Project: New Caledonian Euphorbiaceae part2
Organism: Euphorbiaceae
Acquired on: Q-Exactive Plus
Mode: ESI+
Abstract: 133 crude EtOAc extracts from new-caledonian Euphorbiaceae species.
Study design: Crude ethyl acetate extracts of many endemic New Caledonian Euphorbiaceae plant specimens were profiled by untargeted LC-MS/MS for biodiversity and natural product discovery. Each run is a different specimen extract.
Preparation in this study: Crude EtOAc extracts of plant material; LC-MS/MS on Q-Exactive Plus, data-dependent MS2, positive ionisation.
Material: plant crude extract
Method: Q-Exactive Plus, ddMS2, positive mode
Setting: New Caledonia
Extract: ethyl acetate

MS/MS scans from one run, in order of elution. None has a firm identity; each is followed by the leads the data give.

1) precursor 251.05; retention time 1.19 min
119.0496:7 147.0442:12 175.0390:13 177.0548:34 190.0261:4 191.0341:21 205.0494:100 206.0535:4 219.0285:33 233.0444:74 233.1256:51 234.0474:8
Probably not a sample metabolite as such: calcium adduct ion, CaC7H17NO4S+.

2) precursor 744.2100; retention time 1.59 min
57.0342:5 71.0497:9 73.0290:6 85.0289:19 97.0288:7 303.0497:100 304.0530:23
Low-mass fragments fit 97.0288 C5H5O2+, 85.0289 C4H5O2+, 73.0290 C3H5O2+, 71.0497 C4H7O+.

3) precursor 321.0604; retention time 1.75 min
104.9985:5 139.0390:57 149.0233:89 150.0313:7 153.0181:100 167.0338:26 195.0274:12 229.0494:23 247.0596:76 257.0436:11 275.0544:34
Low-mass fragments fit 139.0390 C7H7O3+.
